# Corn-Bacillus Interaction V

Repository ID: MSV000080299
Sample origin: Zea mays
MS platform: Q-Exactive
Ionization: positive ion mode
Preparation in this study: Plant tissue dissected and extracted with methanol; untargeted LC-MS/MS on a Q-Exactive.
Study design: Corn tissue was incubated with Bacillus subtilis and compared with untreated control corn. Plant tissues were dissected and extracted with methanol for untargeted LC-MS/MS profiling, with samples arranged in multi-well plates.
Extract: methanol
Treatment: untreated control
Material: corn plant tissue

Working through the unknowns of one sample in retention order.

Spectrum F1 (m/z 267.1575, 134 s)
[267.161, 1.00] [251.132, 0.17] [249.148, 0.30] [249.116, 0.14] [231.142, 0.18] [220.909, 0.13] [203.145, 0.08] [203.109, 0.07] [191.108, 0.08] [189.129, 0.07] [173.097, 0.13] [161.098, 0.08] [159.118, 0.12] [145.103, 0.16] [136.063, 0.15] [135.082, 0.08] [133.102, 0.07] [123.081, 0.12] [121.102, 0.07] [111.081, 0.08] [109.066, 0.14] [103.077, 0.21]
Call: Best ion formula, uncertain: C15H23O4+. A better scan would help confirm this.

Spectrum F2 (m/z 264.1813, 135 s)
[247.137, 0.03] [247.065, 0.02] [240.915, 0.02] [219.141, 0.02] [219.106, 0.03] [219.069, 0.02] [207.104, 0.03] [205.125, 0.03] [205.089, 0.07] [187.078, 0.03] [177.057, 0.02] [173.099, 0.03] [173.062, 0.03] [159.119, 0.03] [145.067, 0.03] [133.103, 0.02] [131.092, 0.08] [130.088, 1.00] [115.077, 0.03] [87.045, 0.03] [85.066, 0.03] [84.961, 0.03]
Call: Best ion formula, uncertain: C12H26NO5+. The call may need more than this one scan. Some main peaks are unassigned, so the spectrum may be mixed.

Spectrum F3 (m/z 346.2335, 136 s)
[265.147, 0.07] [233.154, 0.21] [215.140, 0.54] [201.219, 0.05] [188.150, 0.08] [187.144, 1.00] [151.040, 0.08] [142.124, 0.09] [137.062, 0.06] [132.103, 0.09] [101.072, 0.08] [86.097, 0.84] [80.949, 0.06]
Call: Main product ions: 233.154 C15H21O2+, 215.140 C10H19N2O3+, 187.144 C9H19N2O2+, 86.097 C5H12N+. [M+H]+ of C16H31N3O5; a weak lead is Thr-Ile-Leu, CCC(C)C(NC(=O)C(N)C(C)O)C(=O)NC(CC(C)C)C(=O)O or something close to it. Likely class: Polypeptides.
Ranked candidates for C16H31N3O5 [M+H]+: Thr-Ile-Leu, CCC(C)C(NC(=O)C(N)C(C)O)C(=O)NC(CC(C)C)C(=O)O: 0.08; Thr-Ile-Ile, CCC(C)C(NC(=O)C(NC(=O)C(N)C(C)O)C(C)CC)C(=O)O: 0.05; Thr-Leu-Leu, CC(C)CC(NC(=O)C(CC(C)C)NC(=O)C(N)C(C)O)C(=O)O: 0.05; Thr-Leu-Ile, CCC(C)C(NC(=O)C(CC(C)C)NC(=O)C(N)C(C)O)C(=O)O: 0.04; none of these: 0.78

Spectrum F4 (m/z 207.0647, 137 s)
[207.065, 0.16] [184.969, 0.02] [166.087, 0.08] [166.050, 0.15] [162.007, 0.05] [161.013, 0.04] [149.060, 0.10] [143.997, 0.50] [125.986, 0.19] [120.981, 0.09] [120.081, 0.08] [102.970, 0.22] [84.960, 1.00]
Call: Likely calcium adduct ion: CaC5H15N2O4+.

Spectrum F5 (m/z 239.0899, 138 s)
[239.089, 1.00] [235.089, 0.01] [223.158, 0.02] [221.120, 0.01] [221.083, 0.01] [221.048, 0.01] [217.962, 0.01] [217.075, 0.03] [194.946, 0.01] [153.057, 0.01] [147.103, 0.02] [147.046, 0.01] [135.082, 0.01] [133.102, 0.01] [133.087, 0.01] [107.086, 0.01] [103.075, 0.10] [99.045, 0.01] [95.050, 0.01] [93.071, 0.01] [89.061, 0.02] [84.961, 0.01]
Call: The ion is C10H16NaO5+. Another ion of the same compound would help confirm this.

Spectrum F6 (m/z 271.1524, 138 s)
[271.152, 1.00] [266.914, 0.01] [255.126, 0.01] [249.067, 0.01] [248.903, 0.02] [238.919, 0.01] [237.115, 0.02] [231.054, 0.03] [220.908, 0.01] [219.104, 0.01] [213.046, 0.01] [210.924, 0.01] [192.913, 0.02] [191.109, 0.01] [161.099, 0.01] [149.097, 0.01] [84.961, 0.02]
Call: Best ion formula, uncertain: C12H24NaO5+. Another ion of the same compound would help confirm this.

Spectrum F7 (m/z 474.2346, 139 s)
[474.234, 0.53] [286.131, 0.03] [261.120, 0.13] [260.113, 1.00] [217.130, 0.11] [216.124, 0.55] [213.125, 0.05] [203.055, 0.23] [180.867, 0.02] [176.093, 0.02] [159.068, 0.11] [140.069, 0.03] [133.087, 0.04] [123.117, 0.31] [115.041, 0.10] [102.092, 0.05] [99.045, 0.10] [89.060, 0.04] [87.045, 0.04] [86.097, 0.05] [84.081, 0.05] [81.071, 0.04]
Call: Assigned ions: 260.113 C11H18NO6+, 216.124 C10H18NO4+. Best ion formula, uncertain: C22H36NO10+.

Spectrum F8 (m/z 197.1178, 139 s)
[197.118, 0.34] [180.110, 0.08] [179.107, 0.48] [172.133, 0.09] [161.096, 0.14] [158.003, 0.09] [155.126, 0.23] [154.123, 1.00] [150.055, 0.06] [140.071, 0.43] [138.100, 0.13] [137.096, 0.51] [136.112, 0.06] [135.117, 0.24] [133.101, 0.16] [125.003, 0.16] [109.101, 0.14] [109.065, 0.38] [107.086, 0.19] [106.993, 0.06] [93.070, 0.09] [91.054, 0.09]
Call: C11H17O3+; most likely C11H16O3 as [M+H]+. No structure assigned.
Ranked candidates for C11H16O3 [M+H]+: Loliolide, CC1(C)CC(O)CC2(C)OC(=O)C=C12: 0.36; 3-Oxo-2(R)-(2Z)2-penten-1(R)-yl-cyclopentaneacetic acid, CC=CCC1CC(=O)CC1CC(=O)O: 0.03; none of these: 0.61

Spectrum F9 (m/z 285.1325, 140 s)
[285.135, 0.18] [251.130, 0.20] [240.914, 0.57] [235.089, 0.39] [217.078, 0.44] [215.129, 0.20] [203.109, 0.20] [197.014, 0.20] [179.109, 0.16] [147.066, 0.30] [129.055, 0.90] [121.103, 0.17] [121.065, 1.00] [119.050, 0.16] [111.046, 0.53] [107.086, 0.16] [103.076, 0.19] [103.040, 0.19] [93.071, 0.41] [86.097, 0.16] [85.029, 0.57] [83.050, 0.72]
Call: Low-mass fragments fit 107.086 C8H11+, 103.076 C5H11O2+, 103.040 C4H7O3+, 93.071 C7H9+, 85.029 C4H5O2+.

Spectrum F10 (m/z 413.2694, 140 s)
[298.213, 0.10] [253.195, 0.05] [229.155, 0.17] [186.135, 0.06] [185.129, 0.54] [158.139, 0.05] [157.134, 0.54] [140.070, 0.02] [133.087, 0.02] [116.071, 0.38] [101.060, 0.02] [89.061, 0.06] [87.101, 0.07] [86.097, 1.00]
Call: Low-mass fragments fit 116.071 C5H10NO2+, 89.061 C4H9O2+, 86.097 C5H12N+.

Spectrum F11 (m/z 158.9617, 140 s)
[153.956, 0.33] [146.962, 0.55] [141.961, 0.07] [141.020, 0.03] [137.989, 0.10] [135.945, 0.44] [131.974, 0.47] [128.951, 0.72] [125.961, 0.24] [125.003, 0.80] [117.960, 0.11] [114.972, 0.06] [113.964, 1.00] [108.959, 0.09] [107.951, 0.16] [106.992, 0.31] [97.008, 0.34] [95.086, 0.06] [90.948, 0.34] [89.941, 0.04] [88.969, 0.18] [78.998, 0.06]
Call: Reads as inorganic or metal-containing ion.

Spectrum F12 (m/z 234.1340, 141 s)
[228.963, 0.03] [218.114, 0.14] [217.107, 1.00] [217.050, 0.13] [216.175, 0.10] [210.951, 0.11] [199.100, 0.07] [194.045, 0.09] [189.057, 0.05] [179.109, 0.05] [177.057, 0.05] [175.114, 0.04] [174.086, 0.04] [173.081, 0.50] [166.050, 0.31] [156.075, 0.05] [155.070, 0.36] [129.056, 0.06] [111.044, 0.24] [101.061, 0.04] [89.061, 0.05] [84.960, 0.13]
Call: [M+NH4]+ of C10H16O5; a weak lead is Lactone G (AA-DEG), O=C1CCCCC(=O)OCCOCCO1 or something close to it.
Ranked candidates for C10H16O5 [M+NH4]+: Lactone G (AA-DEG), O=C1CCCCC(=O)OCCOCCO1: 0.29; 9,10-dimethyl-1,4,7-trioxacycloundecane-8,11-dione, CC1C(=O)OCCOCCOC(=O)C1C: 0.04; none of these: 0.67

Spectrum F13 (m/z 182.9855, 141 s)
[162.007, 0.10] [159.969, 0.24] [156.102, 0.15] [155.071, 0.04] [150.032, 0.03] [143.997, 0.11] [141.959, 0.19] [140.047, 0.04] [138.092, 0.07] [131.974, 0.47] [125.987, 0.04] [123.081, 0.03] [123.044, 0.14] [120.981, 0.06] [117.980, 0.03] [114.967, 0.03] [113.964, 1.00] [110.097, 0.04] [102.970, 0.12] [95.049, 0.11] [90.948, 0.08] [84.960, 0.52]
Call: Reads as inorganic or metal-containing ion.

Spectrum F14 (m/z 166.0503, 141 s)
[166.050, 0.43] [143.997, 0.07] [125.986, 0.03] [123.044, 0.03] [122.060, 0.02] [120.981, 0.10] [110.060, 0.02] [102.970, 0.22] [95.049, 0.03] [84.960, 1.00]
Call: The ion is C8H8NO3+. May be an in-source fragment. Some main peaks are unassigned, so the spectrum may be mixed.

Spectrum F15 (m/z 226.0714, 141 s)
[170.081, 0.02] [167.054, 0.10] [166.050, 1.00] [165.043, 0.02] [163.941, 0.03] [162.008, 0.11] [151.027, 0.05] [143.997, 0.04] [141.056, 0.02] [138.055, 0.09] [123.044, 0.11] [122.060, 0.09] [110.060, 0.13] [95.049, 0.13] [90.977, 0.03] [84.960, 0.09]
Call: [M+H]+ of C10H11NO5; best candidate, uncertain: HDMBOA, COc1ccc2c(c1)OC(O)C(=O)N2OC.
Ranked candidates for C10H11NO5 [M+H]+: HDMBOA, COc1ccc2c(c1)OC(O)C(=O)N2OC: 0.64; 4-hydroxy-2,7-dimethoxy-1,4-benzoxazin-3-one, COc1ccc2c(c1)OC(OC)C(=O)N2O: 0.04; COC(=O)C(=O)Nc1cc(OC)ccc1O (in silico): 0.03; none of these: 0.29

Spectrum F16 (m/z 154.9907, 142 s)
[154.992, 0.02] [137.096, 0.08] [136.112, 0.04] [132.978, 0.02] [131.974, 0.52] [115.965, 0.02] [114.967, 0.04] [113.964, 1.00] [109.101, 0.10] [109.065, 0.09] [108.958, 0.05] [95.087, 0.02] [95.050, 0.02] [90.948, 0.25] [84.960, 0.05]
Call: Likely iron adduct ion: FeC4H7N2O+.

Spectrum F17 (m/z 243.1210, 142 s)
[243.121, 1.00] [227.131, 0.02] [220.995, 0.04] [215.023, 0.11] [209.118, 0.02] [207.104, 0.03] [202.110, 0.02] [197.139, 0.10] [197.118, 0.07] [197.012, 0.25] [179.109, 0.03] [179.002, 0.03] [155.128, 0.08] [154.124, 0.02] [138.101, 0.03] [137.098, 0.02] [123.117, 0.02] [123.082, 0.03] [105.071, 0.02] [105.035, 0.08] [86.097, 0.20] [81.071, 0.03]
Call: Low-mass fragments fit 105.071 C8H9+, 86.097 C5H12N+, 81.071 C6H9+.

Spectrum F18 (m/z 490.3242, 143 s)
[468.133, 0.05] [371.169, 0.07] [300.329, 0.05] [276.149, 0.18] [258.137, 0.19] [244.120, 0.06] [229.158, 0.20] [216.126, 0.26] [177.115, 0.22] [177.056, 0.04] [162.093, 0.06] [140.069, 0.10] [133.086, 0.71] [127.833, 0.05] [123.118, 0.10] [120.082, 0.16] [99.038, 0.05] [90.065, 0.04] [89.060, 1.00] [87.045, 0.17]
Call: The ion is C21H48NO11+. Likely class: Organooxygen compounds. A better scan would help confirm this.

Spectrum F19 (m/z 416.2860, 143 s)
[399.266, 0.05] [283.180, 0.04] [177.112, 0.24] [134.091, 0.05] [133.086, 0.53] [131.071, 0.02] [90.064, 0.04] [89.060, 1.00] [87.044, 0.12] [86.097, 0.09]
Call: Fragment formulas: 133.086 C6H13O3+, 89.060 C4H9O2+. C18H42NO9+; most likely C18H38O9 as [M+NH4]+. No structure assigned.
Ranked candidates for C18H38O9 [M+NH4]+: 3,6,9,12,15,18,21,24-octaoxahexacosan-1-ol, CCOCCOCCOCCOCCOCCOCCOCCOCCO: 0.41; none of these: 0.59

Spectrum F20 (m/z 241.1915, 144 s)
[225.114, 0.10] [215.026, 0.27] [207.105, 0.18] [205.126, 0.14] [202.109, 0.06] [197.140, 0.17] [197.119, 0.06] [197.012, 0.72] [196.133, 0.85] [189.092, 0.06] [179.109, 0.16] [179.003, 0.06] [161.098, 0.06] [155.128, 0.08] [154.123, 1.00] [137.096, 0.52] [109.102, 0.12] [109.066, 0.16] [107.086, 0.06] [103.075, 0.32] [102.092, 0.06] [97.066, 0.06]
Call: Fragments: 196.133 C11H18NO2+, 154.123 C9H16NO+. C13H25N2O2+; most likely C13H21NO2 as [M+NH4]+. No structure assigned.

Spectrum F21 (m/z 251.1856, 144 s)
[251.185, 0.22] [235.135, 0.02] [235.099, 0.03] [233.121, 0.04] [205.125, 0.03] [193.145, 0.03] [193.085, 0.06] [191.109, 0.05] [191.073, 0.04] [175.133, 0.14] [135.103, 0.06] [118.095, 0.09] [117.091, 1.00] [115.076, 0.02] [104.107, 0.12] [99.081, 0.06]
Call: Best ion formula, uncertain: C12H27O5+. A better scan would help confirm this.
Ranked candidates for C12H26O5 [M+H]+: Tetrapropylene glycol, CC(O)COC(C)COC(C)COC(C)CO: 0.11; 2,2'-(Oxydimethanediyl)bis(2-ethylpropane-1,3-diol), CCC(CO)(CO)COCC(CC)(CO)CO: 0.04; 3,6,9,12,15-Pentaoxaheptadecane, CCOCCOCCOCCOCCOCC: 0.04; none of these: 0.81

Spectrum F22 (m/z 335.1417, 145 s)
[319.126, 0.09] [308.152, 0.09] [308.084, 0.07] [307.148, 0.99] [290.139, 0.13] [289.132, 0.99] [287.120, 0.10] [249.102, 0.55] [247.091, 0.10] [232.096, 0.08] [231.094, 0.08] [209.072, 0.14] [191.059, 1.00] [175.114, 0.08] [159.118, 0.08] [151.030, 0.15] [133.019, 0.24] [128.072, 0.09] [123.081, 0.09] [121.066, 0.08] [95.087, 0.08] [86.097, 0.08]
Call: Likely calcium adduct ion: CaC17H24N2ONa+.
